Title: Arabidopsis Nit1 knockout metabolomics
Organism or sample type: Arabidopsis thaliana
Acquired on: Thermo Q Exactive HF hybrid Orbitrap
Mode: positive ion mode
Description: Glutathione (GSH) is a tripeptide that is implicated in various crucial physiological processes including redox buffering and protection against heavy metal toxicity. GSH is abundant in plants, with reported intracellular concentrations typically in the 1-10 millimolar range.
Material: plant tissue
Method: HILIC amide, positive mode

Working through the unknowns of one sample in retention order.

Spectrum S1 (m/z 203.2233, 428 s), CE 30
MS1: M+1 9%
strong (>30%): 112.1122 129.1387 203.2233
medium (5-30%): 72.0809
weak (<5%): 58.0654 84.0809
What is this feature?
C10H27N4+; most likely C10H26N4 as [M+H]+. No structure assigned. Likely class: Organonitrogen compounds.
Structure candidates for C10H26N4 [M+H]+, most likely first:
  Spermine, NCCCNCCCCNCCCN 30%
  none of these 70%
Fragment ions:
  58.0654 = C3H8N+ (C7H19N3 lost)
  72.0809 = C4H10N+ (C6H17N3 lost)
  84.0809 = C5H10N+ (C5H17N3 lost)
  129.1387 = C7H17N2+ (C3H10N2 lost)
  203.2233 = precursor

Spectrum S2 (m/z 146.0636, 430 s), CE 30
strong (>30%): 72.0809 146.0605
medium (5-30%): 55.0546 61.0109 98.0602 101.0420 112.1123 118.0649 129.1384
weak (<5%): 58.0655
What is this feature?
Candidate ion formulas, none certain: C6H12NOS+ 0.95. Under C6H12NOS+: peaks explained: 101.0420 C5H9S+, 98.0602 C5H8NO+, 72.0809 C4H10N+, 61.0109 C2H5S+, 58.0655 C3H8N+, 55.0546 C4H7+. The spectrum may be mixed.

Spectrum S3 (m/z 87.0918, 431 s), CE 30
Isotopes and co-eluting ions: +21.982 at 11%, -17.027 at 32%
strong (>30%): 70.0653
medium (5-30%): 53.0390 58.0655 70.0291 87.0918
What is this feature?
C4H11N2+; most likely C4H10N2 as [M+H]+. No structure assigned. A better scan would help confirm this.
Structure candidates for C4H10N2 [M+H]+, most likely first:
  2-methylcyclopropane-1,1-diamine, CC1CC1(N)N 12%
  3-iminobutan-2-amine, CC(=N)C(C)N 6%
  1-imino-2-methylpropan-2-amine, CC(C)(N)C=N 5%
  none of these 77%
Fragment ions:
  58.0655 = C3H8N+ (CH3N lost)
  70.0653 = C4H8N+ (NH3 lost)
  87.0918 = precursor

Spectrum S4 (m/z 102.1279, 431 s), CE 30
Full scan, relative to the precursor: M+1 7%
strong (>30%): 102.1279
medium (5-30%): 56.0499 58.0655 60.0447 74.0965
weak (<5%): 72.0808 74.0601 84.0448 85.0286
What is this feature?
Tentatively Triethylamine, CCN(CC)CC (C6H15N, [M+H]+). Likely class: Organonitrogen compounds.
Structure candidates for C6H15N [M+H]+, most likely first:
  Triethylamine, CCN(CC)CC 69%
  hexylamine, CCCCCCN 5%
  none of these 26%
Fragment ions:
  58.0655 = C3H8N+ (C3H8 lost)
  72.0808 = C4H10N+ (C2H6 lost)
  74.0965 = C4H12N+ (C2H4 lost)
  102.1279 = precursor

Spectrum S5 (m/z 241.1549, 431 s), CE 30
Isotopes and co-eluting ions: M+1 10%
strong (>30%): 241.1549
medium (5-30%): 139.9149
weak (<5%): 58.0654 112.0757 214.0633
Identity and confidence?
Ion formula C12H21N2O3+; adduct and structure open. A better scan would help confirm this.

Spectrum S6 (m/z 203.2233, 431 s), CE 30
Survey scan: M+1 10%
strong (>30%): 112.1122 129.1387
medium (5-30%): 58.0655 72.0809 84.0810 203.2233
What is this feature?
C10H27N4+; most likely C10H26N4 as [M+H]+. No structure assigned. Likely class: Organonitrogen compounds.
Structure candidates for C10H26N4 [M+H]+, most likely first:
  Spermine, NCCCNCCCCNCCCN 30%
  none of these 70%
Fragment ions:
  58.0655 = C3H8N+ (C7H19N3 lost)
  72.0809 = C4H10N+ (C6H17N3 lost)
  84.0810 = C5H10N+ (C5H17N3 lost)
  129.1387 = C7H17N2+ (C3H10N2 lost)
  203.2233 = precursor

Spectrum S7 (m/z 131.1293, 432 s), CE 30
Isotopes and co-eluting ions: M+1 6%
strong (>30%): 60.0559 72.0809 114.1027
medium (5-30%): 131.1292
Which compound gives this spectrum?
Likely Agmatine, N=C(N)NCCCCN or a close isomer (C5H14N4, [M+H]+). Likely class: Organonitrogen compounds.
Structure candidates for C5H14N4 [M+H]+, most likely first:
  Agmatine, N=C(N)NCCCCN 47%
  none of these 53%
Fragment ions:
  72.0809 = C4H10N+ (CH5N3 lost)
  114.1027 = C5H12N3+ (NH3 lost)
  131.1292 = precursor

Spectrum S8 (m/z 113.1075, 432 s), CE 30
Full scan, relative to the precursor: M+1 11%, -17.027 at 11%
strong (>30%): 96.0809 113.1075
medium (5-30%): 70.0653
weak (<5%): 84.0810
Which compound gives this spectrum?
C6H13N2+; most likely C6H12N2 as [M+H]+. No structure assigned.
Fragment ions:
  70.0653 = C4H8N+ (C2H5N lost)
  84.0810 = C5H10N+ (CH3N lost)
  96.0809 = C6H10N+ (NH3 lost)
  113.1075 = precursor

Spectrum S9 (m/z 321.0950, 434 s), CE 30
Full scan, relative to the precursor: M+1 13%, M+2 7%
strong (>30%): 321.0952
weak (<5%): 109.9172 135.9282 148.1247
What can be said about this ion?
Ion formula C11H22KO8+; adduct and structure open. This ion alone may not settle the call.

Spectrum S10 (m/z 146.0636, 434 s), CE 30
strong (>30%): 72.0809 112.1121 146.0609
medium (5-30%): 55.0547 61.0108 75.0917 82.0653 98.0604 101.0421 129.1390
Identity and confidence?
Low-mass fragments fit 98.0604 C5H8NO+, 82.0653 C5H8N+, 72.0809 C4H10N+, 55.0547 C4H7+. The spectrum may be mixed.

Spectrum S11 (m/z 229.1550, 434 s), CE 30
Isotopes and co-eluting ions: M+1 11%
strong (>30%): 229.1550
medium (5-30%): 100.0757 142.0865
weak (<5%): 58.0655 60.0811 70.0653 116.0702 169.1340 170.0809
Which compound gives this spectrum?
Tentatively Tmap, CC(C(=O)N1CCCC1C(=O)[O-])[N+](C)(C)C (C11H21N2O3, [M]+). Likely class: Carboxylic acids and derivatives.
Structure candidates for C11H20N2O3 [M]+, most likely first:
  Tmap, CC(C(=O)N1CCCC1C(=O)[O-])[N+](C)(C)C 67%
  none of these 33%
Fragment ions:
  58.0655 = C3H8N+ (C8H13NO3 lost)
  60.0811 = C3H10N+ (C8H11NO3 lost)
  70.0653 = C4H8N+ (C7H13NO3 lost)
  100.0757 = C5H10NO+ (C6H11NO2 lost)
  116.0702 = C5H10NO2+ (C6H11NO lost)
  142.0865 = C7H12NO2+ (C4H9NO lost)
  169.1340 = C9H17N2O+ (C2H4O2 lost)
  170.0809 = C8H12NO3+ (C3H9N lost)
  229.1550 = precursor

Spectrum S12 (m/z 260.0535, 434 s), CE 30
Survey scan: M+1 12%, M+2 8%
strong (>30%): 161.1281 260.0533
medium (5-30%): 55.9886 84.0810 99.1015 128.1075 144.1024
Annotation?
Ion formula probably C6H15NO8P+. A better scan would help confirm this.

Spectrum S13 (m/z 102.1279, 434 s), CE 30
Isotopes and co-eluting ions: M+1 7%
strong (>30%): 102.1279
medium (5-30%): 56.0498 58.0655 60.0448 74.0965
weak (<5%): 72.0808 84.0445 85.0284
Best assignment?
C6H16N+; most likely C6H15N as [M+H]+. No structure assigned. Likely class: Organonitrogen compounds.
Structure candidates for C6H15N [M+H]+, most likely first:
  Triethylamine, CCN(CC)CC 44%
  none of these 56%
Fragment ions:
  58.0655 = C3H8N+ (C3H8 lost)
  72.0808 = C4H10N+ (C2H6 lost)
  74.0965 = C4H12N+ (C2H4 lost)
  102.1279 = precursor

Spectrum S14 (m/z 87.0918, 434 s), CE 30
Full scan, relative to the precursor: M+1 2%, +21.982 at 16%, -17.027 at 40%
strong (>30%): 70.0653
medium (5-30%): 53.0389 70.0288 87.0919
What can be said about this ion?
C4H11N2+; most likely C4H10N2 as [M+H]+. No structure assigned. A better scan would help confirm this.
Structure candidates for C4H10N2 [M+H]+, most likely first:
  2-methylcyclopropane-1,1-diamine, CC1CC1(N)N 12%
  3-iminobutan-2-amine, CC(=N)C(C)N 6%
  1-imino-2-methylpropan-2-amine, CC(C)(N)C=N 5%
  none of these 77%
Fragment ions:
  70.0653 = C4H8N+ (NH3 lost)
  87.0919 = precursor

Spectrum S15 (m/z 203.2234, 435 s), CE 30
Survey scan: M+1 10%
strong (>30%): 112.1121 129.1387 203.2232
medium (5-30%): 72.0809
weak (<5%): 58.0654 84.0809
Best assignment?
C10H27N4+; most likely C10H26N4 as [M+H]+. No structure assigned. Likely class: Organonitrogen compounds.
Structure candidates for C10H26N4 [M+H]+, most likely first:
  Spermine, NCCCNCCCCNCCCN 30%
  none of these 70%
Fragment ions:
  58.0654 = C3H8N+ (C7H19N3 lost)
  72.0809 = C4H10N+ (C6H17N3 lost)
  84.0809 = C5H10N+ (C5H17N3 lost)
  129.1387 = C7H17N2+ (C3H10N2 lost)
  203.2232 = precursor

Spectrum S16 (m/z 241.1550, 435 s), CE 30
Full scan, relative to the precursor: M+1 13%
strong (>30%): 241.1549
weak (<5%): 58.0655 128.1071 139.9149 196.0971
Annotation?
Ion formula C12H21N2O3+; adduct and structure open. A better scan would help confirm this.

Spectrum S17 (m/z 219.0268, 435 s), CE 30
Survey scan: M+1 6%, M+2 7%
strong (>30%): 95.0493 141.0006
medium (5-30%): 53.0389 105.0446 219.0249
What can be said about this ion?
Low-mass fragments fit 95.0493 C6H7O+, 53.0389 C4H5+.

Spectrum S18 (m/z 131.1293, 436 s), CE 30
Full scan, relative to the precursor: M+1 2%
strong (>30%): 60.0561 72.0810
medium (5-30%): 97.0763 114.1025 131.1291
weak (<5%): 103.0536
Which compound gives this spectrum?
Likely Agmatine, N=C(N)NCCCCN or a close isomer (C5H14N4, [M+H]+). Likely class: Organonitrogen compounds.
Structure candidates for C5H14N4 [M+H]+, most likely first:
  Agmatine, N=C(N)NCCCCN 47%
  none of these 53%
Fragment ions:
  72.0810 = C4H10N+ (CH5N3 lost)
  114.1025 = C5H12N3+ (NH3 lost)
  131.1291 = precursor

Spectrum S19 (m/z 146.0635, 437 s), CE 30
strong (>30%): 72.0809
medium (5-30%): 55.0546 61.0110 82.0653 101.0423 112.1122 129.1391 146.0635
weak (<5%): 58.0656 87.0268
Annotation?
C6H12NOS+; most likely C6H11NOS as [M+H]+. No structure assigned. The spectrum may be mixed.
Structure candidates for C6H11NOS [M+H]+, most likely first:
  2-propan-2-yl-1,3-thiazolidin-4-one, CC(C)C1NC(=O)CS1 7%
  6,6-dimethylthiomorpholin-3-one, CC1(C)CNC(=O)CS1 5%
  2-propyl-1,3-thiazolidin-4-one, CCCC1NC(=O)CS1 4%
  none of these 84%
Fragment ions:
  55.0546 = C4H7+ (C2H5NOS lost)
  58.0656 = C3H8N+ (C3H4OS lost)
  61.0110 = C2H5S+ (C4H7NO lost)
  72.0809 = C4H10N+ (C2H2OS lost)
  82.0653 = C5H8N+ (CH4OS lost)
  87.0268 = C4H7S+ (C2H5NO lost)
  101.0423 = C5H9S+ (CH3NO lost)
  146.0635 = precursor

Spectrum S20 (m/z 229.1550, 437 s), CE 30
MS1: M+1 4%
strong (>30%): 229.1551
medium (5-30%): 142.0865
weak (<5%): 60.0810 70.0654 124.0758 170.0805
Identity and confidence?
[M]+ of C11H21N2O3, probably Tmap, CC(C(=O)N1CCCC1C(=O)[O-])[N+](C)(C)C. Likely class: Carboxylic acids and derivatives.
Structure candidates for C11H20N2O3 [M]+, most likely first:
  Tmap, CC(C(=O)N1CCCC1C(=O)[O-])[N+](C)(C)C 70%
  none of these 30%
Fragment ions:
  60.0810 = C3H10N+ protonated trimethylamine
  70.0654 = C4H8N+ pyrrolinium (proline/pyrrolidine immonium)
  124.0758 = C7H10NO+ (C4H11NO2 lost)
  142.0865 = C7H12NO2+ (C4H9NO lost)
  170.0805 = C8H12NO3+ (C3H9N lost)
  229.1551 = precursor

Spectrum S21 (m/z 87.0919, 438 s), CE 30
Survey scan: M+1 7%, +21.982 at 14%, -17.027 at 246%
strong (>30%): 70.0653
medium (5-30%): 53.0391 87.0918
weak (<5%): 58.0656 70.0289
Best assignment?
C4H11N2+; most likely C4H10N2 as [M+H]+. No structure assigned. A better scan would help confirm this.
Structure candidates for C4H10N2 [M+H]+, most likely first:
  2-methylcyclopropane-1,1-diamine, CC1CC1(N)N 12%
  3-iminobutan-2-amine, CC(=N)C(C)N 6%
  1-imino-2-methylpropan-2-amine, CC(C)(N)C=N 5%
  none of these 77%
Fragment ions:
  58.0656 = C3H8N+ (CH3N lost)
  70.0653 = C4H8N+ (NH3 lost)
  87.0918 = precursor

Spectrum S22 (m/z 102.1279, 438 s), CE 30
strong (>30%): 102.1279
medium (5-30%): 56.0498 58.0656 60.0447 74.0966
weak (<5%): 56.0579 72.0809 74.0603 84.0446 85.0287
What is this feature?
Tentatively Triethylamine, CCN(CC)CC (C6H15N, [M+H]+). The spectrum may be mixed.

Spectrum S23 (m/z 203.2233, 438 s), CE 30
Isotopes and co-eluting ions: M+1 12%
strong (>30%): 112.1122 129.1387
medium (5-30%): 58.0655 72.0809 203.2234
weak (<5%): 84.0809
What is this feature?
C10H27N4+; most likely C10H26N4 as [M+H]+. No structure assigned. Likely class: Organonitrogen compounds.
Structure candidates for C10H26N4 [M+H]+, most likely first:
  Spermine, NCCCNCCCCNCCCN 30%
  none of these 70%
Fragment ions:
  58.0655 = C3H8N+ (C7H19N3 lost)
  72.0809 = C4H10N+ (C6H17N3 lost)
  84.0809 = C5H10N+ (C5H17N3 lost)
  129.1387 = C7H17N2+ (C3H10N2 lost)
  203.2234 = precursor

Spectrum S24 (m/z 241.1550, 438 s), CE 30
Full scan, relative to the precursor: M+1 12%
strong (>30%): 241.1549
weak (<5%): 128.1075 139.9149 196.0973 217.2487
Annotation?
Ion formula C12H21N2O3+; adduct and structure open. A better scan would help confirm this.

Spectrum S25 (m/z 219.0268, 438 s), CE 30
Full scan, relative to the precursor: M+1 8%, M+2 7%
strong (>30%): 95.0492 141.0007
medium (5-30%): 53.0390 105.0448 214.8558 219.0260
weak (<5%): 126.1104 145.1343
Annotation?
Low-mass fragments fit 95.0492 C6H7O+, 53.0390 C4H5+.

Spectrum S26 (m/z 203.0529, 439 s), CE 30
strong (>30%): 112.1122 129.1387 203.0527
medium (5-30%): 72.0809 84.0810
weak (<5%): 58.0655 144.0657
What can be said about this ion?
Ion formula probably C6H12NaO6+. A better scan would help confirm this. Some main peaks are unassigned, so the spectrum may be mixed. The spectrum may be mixed.

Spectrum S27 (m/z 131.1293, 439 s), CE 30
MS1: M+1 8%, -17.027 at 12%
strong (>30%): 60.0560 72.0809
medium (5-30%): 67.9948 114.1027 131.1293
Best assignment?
Likely Agmatine, N=C(N)NCCCCN or a close isomer (C5H14N4, [M+H]+). Likely class: Organonitrogen compounds.
Structure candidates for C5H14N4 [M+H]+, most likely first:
  Agmatine, N=C(N)NCCCCN 47%
  none of these 53%
Fragment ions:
  72.0809 = C4H10N+ (CH5N3 lost)
  114.1027 = C5H12N3+ (NH3 lost)
  131.1293 = precursor

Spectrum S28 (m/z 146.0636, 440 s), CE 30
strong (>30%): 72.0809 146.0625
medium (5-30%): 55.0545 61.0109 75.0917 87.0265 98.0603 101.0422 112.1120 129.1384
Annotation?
C6H12NOS+; most likely C6H11NOS as [M+H]+. No structure assigned. The spectrum may be mixed.
Structure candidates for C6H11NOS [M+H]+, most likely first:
  2-propan-2-yl-1,3-thiazolidin-4-one, CC(C)C1NC(=O)CS1 7%
  6,6-dimethylthiomorpholin-3-one, CC1(C)CNC(=O)CS1 5%
  2-propyl-1,3-thiazolidin-4-one, CCCC1NC(=O)CS1 4%
  none of these 84%
Fragment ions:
  55.0545 = C4H7+ (C2H5NOS lost)
  61.0109 = C2H5S+ (C4H7NO lost)
  72.0809 = C4H10N+ (C2H2OS lost)
  87.0265 = C4H7S+ (C2H5NO lost)
  98.0603 = C5H8NO+ (CH4S lost)
  101.0422 = C5H9S+ (CH3NO lost)
  146.0625 = precursor

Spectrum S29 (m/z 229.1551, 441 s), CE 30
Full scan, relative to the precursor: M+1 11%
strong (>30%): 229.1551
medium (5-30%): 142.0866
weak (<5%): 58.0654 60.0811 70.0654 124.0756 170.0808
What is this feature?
[M]+ of C11H21N2O3, probably Tmap, CC(C(=O)N1CCCC1C(=O)[O-])[N+](C)(C)C. Likely class: Carboxylic acids and derivatives.
Structure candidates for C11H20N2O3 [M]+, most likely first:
  Tmap, CC(C(=O)N1CCCC1C(=O)[O-])[N+](C)(C)C 71%
  none of these 29%
Fragment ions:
  58.0654 = C3H8N+ (C8H13NO3 lost)
  60.0811 = C3H10N+ protonated trimethylamine
  70.0654 = C4H8N+ pyrrolinium (proline/pyrrolidine immonium)
  124.0756 = C7H10NO+ (C4H11NO2 lost)
  142.0866 = C7H12NO2+ (C4H9NO lost)
  170.0808 = C8H12NO3+ (C3H9N lost)
  229.1551 = precursor

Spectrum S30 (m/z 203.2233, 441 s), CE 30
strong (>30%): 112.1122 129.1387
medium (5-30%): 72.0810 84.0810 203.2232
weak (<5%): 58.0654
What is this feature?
C10H27N4+; most likely C10H26N4 as [M+H]+. No structure assigned. Likely class: Organonitrogen compounds. The spectrum may be mixed.
Structure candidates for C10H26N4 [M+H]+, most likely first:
  Spermine, NCCCNCCCCNCCCN 30%
  none of these 70%
Fragment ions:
  58.0654 = C3H8N+ (C7H19N3 lost)
  72.0810 = C4H10N+ (C6H17N3 lost)
  84.0810 = C5H10N+ (C5H17N3 lost)
  129.1387 = C7H17N2+ (C3H10N2 lost)
  203.2232 = precursor
